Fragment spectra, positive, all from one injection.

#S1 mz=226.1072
{"data": [[55.0547, 290, "C4H7+"], [69.0702, 185, "C5H9+"], [70.0655, 491, "C4H8N+"], [72.0810, 238, "C4H10N+"], [83.0856, 228, "C6H11+"], [84.0810, 394, "C5H10N+"], [93.0698, 226, "C7H9+"], [95.0854, 192, "C7H11+"], [101.0598, 341, "C5H9O2+"], [105.0336, 256, "C7H5O+"], [107.0855, 185, "C8H11+"], [109.1011, 215, "C8H13+"], [113.9637, 434], [120.0808, 220, "C8H10N+"], [121.0646, 227, "C8H9O+"], [122.0965, 448, "C8H12N+"], [126.0549, 522, "C6H8NO2+"], [138.0549, 788, "C7H8NO2+ (loss of C4H8O2)"], [151.1230, 215], [152.0704, 334, "C8H10NO2+ (loss of C3H6O2)"], [156.9754, 254], [161.1077, 191], [161.9696, 180], [167.0697, 297, "C9H11O3+ (loss of C2H5NO)"], [178.9570, 255], [179.1183, 227], [180.0653, 465, "C9H10NO3+ (loss of C2H6O)"], [181.1449, 209], [184.9697, 603], [185.9276, 258], [201.9733, 310], [202.9718, 172], [203.9390, 491], [207.1126, 206], [208.9435, 397], [226.1074, 999, "C11H16NO4+ precursor"]]}
Result: Likely formula C11H15NO4 ([M+H]+, ion C11H16NO4+). Estimated probability 0.75. Eluted at 0.8 min.

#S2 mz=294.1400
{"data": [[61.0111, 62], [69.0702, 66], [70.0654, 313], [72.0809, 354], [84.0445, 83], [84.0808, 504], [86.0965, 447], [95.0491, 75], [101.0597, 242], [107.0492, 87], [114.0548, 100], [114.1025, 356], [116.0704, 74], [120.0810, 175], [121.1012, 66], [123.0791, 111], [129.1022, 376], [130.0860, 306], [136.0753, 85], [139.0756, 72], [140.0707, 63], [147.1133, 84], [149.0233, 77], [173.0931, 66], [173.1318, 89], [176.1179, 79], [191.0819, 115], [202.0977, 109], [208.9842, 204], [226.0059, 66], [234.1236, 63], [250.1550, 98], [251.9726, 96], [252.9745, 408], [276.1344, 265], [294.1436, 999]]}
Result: By mass alone: 86.0965 C5H12N+, 84.0808 C5H10N+, 84.0445 C4H6NO+, 72.0809 C4H10N+, 70.0654 C4H8N+, 69.0702 C5H9+. Eluted at 0.7 min.

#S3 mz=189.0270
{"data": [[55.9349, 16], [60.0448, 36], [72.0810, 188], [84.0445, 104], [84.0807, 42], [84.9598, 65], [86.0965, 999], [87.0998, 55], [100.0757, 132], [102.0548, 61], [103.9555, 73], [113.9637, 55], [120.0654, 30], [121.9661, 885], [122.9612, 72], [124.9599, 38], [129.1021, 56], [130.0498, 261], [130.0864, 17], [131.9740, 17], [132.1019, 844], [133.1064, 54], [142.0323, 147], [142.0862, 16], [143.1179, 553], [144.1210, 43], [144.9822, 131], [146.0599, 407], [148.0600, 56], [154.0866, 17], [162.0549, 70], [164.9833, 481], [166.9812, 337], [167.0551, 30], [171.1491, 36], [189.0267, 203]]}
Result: Tentative composition C7H6N2NaO3+. Another ion of the same compound would help confirm this. Some main peaks are unassigned, so the spectrum may be mixed. Eluted at 0.7 min.

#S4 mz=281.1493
{"data": [[55.0548, 113, "C4H7+"], [70.0654, 105, "C4H8N+"], [72.0811, 884, "C4H10N+"], [84.0809, 104, "C5H10N+"], [86.0967, 116, "C5H12N+"], [90.9476, 69], [101.0597, 182, "C5H9O2+"], [116.0704, 37], [116.9638, 48], [135.0920, 66, "C8H11N2+"], [136.0757, 999, "C8H10NO+"], [137.0788, 75], [149.0231, 55, "C8H5O3+"], [150.0271, 55], [153.9585, 63], [161.1073, 144, "C10H13N2+"], [163.0866, 107, "C9H11N2O+"], [165.0916, 65, "C10H13O2+"], [179.1178, 108, "C10H15N2O+"], [181.0972, 124, "C9H13N2O2+"], [181.9907, 117], [182.0810, 79, "C9H12NO3+ (loss of C5H9NO)"], [184.9895, 38], [185.9844, 113], [197.9843, 153], [209.9850, 69], [214.0163, 129], [223.1068, 70, "C11H15N2O3+ (loss of C3H6O)"], [227.9955, 337], [237.0319, 85], [238.1656, 157], [246.0063, 83], [258.0058, 493], [259.0081, 64], [276.0155, 118], [281.1487, 491, "C14H21N2O4+ precursor"]]}
Result: Likely formula C14H20N2O4 ([M+H]+, ion C14H21N2O4+). Estimated probability 0.80. Eluted at 0.7 min.
Structure candidates for C14H20N2O4 [M+H]+, most likely first: Val-Tyr, CC(C)C(N)C(=O)NC(Cc1ccc(O)cc1)C(=O)O: 0.15 | CCCC(N)C(=O)NC(Cc1ccc(O)cc1)C(=O)O: 0.06 | not listed: 0.79

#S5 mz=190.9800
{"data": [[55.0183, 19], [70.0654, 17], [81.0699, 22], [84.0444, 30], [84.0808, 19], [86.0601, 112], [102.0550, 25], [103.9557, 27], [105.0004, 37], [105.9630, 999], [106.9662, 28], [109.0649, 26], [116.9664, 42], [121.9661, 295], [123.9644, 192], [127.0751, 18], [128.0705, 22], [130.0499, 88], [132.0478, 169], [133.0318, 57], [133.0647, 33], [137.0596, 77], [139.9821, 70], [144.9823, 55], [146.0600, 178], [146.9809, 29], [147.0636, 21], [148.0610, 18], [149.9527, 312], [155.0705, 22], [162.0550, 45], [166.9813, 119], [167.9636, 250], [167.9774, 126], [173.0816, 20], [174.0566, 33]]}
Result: Reads as inorganic or metal-containing ion. Estimated probability 0.80. Eluted at 0.7 min.

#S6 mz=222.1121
{"data": [[55.0548, 331, "C4H7+"], [58.0656, 77, "C3H8N+"], [59.0496, 54, "C3H7O+"], [70.0654, 25], [72.0811, 18], [73.0288, 12], [83.0493, 173, "C5H7O+"], [84.0810, 16], [86.0602, 14], [86.0965, 20], [90.9767, 16], [91.0542, 21], [101.0598, 830, "C5H9O2+"], [109.1013, 13], [114.1026, 23], [119.0492, 69, "C8H7O+"], [120.0808, 87, "C8H10N+"], [121.0649, 15], [123.0916, 999], [135.0442, 19], [149.0233, 62, "C8H5O3+ (loss of C4H11N)"], [158.0964, 27], [161.0962, 12], [163.0389, 35], [163.1231, 21], [176.1069, 133, "C11H14NO+ (loss of CH2O2)"], [176.9808, 12], [177.0543, 22], [177.0910, 11], [177.1106, 16], [178.1225, 64, "C11H16NO+ (loss of CO2)"], [179.0128, 20], [179.1547, 13], [198.9776, 12], [206.1174, 16], [222.1123, 179, "C12H16NO3+ precursor"]]}
Result: Likely formula C12H15NO3 ([M+H]+, ion C12H16NO3+). Estimated probability 0.91. Eluted at 0.7 min.

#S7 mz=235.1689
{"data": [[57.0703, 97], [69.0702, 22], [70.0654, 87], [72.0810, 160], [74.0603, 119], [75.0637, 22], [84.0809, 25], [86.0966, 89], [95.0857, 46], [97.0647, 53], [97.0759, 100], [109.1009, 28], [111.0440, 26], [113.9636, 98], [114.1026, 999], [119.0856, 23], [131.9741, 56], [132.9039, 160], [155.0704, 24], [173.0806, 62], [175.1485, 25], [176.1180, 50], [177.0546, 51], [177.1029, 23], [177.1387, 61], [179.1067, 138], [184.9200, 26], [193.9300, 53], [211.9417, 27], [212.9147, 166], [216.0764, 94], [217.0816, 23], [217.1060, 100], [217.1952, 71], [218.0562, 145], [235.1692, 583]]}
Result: Tentative composition C15H23O2+. A better scan would help confirm this. Eluted at 0.7 min.

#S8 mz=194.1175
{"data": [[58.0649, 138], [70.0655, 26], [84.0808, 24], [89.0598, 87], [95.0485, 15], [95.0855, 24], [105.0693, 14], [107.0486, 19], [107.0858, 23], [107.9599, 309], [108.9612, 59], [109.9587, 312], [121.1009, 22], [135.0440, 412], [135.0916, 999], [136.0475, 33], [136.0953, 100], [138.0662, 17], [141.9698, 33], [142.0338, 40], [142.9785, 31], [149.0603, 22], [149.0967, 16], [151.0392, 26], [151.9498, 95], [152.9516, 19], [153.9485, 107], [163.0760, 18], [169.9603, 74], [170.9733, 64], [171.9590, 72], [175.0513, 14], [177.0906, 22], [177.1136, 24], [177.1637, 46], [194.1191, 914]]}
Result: Precursor loses C3H9N to 135.0440. By mass alone: 135.0916 C8H11N2+, 89.0598 C4H9O2+, 58.0649 C3H8N+. Eluted at 0.7 min.

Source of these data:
Species: Rattus norvegicus
MS platform: Q Exactive
Material: feces
Title: ONR RatStudy
Keywords: Sleep Deprivation
MassIVE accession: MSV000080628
